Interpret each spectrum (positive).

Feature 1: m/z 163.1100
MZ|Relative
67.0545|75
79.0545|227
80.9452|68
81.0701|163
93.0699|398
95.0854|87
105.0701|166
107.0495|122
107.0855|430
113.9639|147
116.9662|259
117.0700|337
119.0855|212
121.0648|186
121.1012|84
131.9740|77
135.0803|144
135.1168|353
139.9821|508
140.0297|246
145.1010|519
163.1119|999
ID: Likely formula C11H14O ([M+H]+, ion C11H15O+). tR 3.9 min.
Annotated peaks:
163.1119 C11H15O+ precursor
145.1010 C11H13+ (loss of H2O)
135.1168 C10H15+ (loss of CO)
135.0803 C9H11O+ (loss of C2H4)
121.1012 C9H13+ (loss of C2H2O)
121.0648 C8H9O+ (loss of C3H6)
119.0855 C9H11+ (loss of C2H4O)
117.0700 C9H9+ (loss of C2H6O)
107.0855 C8H11+ (loss of C3H4O)
107.0495 C7H7O+ (loss of C4H8)
105.0701 C8H9+ (loss of C3H6O)
95.0854 C7H11+ (loss of C4H4O)
93.0699 C7H9+ (loss of C4H6O)
81.0701 C6H9+ (loss of C5H6O)
79.0545 C6H7+ (loss of C5H8O)
67.0545 C5H7+ (loss of C6H8O)

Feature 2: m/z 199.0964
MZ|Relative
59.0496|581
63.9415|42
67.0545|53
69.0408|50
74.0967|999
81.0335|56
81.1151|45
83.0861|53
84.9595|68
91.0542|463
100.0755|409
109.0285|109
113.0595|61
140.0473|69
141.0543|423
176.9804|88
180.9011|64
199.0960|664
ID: Likely formula C10H14O4 ([M+H]+, ion C10H15O4+). tR 3.9 min.
Annotated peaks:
199.0960 C10H15O4+ precursor
141.0543 C7H9O3+ (loss of C3H6O)
113.0595 C6H9O2+ (loss of C4H6O2)
109.0285 C6H5O2+ (loss of C4H10O2)
91.0542 C7H7+
83.0861 C6H11+
81.0335 C5H5O+
67.0545 C5H7+
59.0496 C3H7O+

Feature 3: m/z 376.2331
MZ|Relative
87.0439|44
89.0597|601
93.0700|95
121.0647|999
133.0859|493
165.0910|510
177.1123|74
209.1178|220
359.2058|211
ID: Likely OCCOCCOCCOCCOCCOCCOc1ccccc1 (C18H30O7, [M+NH4]+). tR 3.9 min.
Annotated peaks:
359.2058 C18H31O7+ (loss of NH3)
177.1123 C8H17O4+ from *CCOCCOCCOCCO
165.0910 C10H13O2+ from *CCOCCOc1ccccc1
133.0859 C6H13O3+ from *CCOCCOCCO
121.0647 C8H9O+ from *CCOc1ccccc1
93.0700 C7H9+
89.0597 C4H9O2+ from *CCOCCO
87.0439 C4H7O2+
Candidates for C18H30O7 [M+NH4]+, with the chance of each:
OCCOCCOCCOCCOCCOCCOc1ccccc1: 78%
other: 22%

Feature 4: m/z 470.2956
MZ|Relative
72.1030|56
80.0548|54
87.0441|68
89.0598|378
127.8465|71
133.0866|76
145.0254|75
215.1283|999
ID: Likely formula C21H40O10 ([M+NH4]+, ion C21H44NO10+). This scan alone may not settle the call. tR 3.9 min.
Annotated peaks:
215.1283 C11H19O4+
133.0866 C6H13O3+
89.0598 C4H9O2+
87.0441 C4H7O2+
Candidates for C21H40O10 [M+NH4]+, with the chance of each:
O=C(O)CCCCCCCC(=O)OCCOCCOCCOCCOCCOCCO (in silico): 17%
other: 83%

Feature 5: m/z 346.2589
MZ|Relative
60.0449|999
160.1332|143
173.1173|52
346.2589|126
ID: Ion formula probably C18H36NO5+. This scan alone may not settle the call. tR 3.8 min.
Annotated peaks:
346.2589 C18H36NO5+ precursor
173.1173 C9H17O3+
160.1332 C8H18NO2+
60.0449 C2H6NO+

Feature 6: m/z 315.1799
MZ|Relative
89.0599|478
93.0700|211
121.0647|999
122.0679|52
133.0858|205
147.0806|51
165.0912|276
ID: Likely 2-[2-[2-[2-(2-phenoxyethoxy)ethoxy]ethoxy]ethoxy]ethanol, OCCOCCOCCOCCOCCOc1ccccc1 (C16H26O6, [M+H]+). Likely class: Phenol ethers. tR 3.8 min.
Annotated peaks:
165.0912 C10H13O2+ from *CCOCCOc1ccccc1
147.0806 C10H11O+
133.0858 C6H13O3+ from *CCOCCOCCO
121.0647 C8H9O+ from *CCOc1ccccc1
93.0700 C7H9+
89.0599 C4H9O2+ from *CCOCCO
Candidates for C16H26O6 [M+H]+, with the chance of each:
2-[2-[2-[2-(2-phenoxyethoxy)ethoxy]ethoxy]ethoxy]ethanol, OCCOCCOCCOCCOCCOc1ccccc1: 72%
other: 28%

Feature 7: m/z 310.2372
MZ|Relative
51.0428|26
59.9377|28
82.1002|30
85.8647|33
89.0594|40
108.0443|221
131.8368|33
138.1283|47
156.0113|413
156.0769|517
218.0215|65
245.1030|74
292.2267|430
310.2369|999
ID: Ion formula C18H32NO3+; adduct and structure open. This scan alone may not settle the call. tR 3.8 min.

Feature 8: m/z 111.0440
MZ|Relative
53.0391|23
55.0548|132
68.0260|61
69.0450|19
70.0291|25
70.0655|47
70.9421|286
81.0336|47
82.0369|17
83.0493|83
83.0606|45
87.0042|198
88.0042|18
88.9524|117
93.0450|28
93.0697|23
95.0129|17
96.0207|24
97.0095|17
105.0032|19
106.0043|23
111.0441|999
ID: Neutral losses: CO to 83.0493, CH2O to 81.0336. Low-mass fragments fit 95.0129 C5H3O2+, 83.0493 C5H7O+, 81.0336 C5H5O+, 70.0291 C3H4NO+, 69.0450 C3H5N2+, 55.0548 C4H7+, 53.0391 C4H5+. Formula: undetermined. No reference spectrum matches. tR 3.9 min.

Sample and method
Organism: Homo sapiens
MS platform: Q Exactive
Study design: Untargeted LC-MS/MS of saliva from adults with a range of depressive symptoms, lean to obese, to link the oral microbiome and metabolome with obesity, depressive symptoms and inflammation. Saliva was collected at five times across one day. Water blanks and standard mixes were run alongside.
Material: saliva
Time: 12:00 h
Extract: 80% methanol
Data set: SEED - Saliva Dataset
Tags: saliva, human, SEED
Accession: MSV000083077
